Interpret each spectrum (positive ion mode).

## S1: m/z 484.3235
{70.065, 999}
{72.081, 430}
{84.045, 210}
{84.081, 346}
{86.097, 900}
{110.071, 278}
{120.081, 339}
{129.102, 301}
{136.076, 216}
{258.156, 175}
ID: Small ions: 136.076 C8H10NO+, 120.081 C8H10N+, 110.071 C5H8N3+, 86.097 C5H12N+, 84.081 C5H10N+, 84.045 C4H6NO+, 72.081 C4H10N+, 70.065 C4H8N+. Often a marker: 136.076 (tyrosine immonium), 120.081 (phenylalanine immonium), 110.071 (histidine immonium); isomers are possible. No formula scored well. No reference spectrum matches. RT 152 s.

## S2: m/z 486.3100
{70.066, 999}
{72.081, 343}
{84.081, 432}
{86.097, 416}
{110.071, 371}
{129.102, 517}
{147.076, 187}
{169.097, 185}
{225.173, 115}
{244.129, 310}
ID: Small ions: 147.076 C5H11N2O3+, 110.071 C5H8N3+, 86.097 C5H12N+, 84.081 C5H10N+, 72.081 C4H10N+, 70.066 C4H8N+. Often a marker: 110.071 (histidine immonium), 86.097 (leucine or isoleucine immonium), 84.081 (lysine or pipecolate immonium); isomers are possible. No formula scored well. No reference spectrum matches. RT 47 s.

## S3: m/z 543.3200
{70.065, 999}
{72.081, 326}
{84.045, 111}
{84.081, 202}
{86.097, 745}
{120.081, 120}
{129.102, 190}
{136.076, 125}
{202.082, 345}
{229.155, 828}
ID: Small ions: 136.076 C8H10NO+, 120.081 C8H10N+, 86.097 C5H12N+, 84.081 C5H10N+, 84.045 C4H6NO+, 72.081 C4H10N+, 70.065 C4H8N+. Often a marker: 86.097 (leucine or isoleucine immonium), 84.081 (lysine or pipecolate immonium), 70.065 (proline immonium); isomers are possible. No formula scored well. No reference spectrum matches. RT 168 s.

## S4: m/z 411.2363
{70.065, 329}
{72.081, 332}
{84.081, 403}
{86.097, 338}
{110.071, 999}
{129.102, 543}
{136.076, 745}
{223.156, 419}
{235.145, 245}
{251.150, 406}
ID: Ion formula probably C18H31N6O5+. A better scan would help confirm this. RT 31 s.
Assigned peaks: 70.065 = C4H8N+; 72.081 = C4H10N+; 84.081 = C5H10N+; 86.097 = C5H12N+; 110.071 = C5H8N3+; 136.076 = C8H10NO+; 223.156 = C11H19N4O+; 235.145 = C13H19N2O2+; 251.150 = C12H19N4O2+

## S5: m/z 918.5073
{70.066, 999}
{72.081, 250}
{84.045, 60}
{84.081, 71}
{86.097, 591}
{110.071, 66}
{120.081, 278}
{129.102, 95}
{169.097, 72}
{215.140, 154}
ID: Small ions: 169.097 C8H13N2O2+, 120.081 C8H10N+, 86.097 C5H12N+, 84.081 C5H10N+, 84.045 C4H6NO+, 72.081 C4H10N+, 70.066 C4H8N+. Often a marker: 120.081 (phenylalanine immonium), 86.097 (leucine or isoleucine immonium), 70.066 (proline immonium); isomers are possible. No formula scored well. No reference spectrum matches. RT 191 s.

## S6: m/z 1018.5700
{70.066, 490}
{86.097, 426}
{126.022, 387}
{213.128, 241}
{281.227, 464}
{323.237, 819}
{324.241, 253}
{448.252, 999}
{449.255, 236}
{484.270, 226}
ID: Small ions: 86.097 C5H12N+, 70.066 C4H8N+. Often a marker: 86.097 (leucine or isoleucine immonium), 70.066 (proline immonium); isomers are possible. No formula scored well. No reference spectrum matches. RT 224 s.

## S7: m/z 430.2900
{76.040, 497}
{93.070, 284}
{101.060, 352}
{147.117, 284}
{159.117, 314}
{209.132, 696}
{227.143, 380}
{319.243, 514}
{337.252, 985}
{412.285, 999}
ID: Small ions: 159.117 C12H15+, 147.117 C11H15+, 101.060 C5H9O2+, 93.070 C7H9+, 76.040 C2H6NO2+. No formula scored well. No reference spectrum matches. RT 271 s.

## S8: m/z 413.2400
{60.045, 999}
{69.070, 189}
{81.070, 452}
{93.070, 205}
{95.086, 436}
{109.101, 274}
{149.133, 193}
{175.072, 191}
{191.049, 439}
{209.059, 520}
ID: Small ions: 149.133 C11H17+, 109.101 C8H13+, 95.086 C7H11+, 93.070 C7H9+, 81.070 C6H9+, 69.070 C5H9+, 60.045 C2H6NO+. No formula scored well. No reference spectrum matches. RT 307 s.

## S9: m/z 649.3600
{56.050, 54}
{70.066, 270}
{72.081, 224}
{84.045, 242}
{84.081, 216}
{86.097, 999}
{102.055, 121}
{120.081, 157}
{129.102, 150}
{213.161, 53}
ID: Small ions: 120.081 C8H10N+, 102.055 C4H8NO2+, 86.097 C5H12N+, 84.081 C5H10N+, 84.045 C4H6NO+, 72.081 C4H10N+, 70.066 C4H8N+, 56.050 C3H6N+. Often a marker: 120.081 (phenylalanine immonium), 86.097 (leucine or isoleucine immonium), 84.081 (lysine or pipecolate immonium); isomers are possible. No formula scored well. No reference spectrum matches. RT 265 s.

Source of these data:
Source: Mus musculus
Instrument: Q Exactive
Study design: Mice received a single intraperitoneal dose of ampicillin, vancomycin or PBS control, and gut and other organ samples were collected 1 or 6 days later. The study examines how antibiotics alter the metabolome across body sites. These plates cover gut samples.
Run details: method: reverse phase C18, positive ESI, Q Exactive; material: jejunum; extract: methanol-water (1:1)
Data set: ABX 3D Mouse Plates 1-16
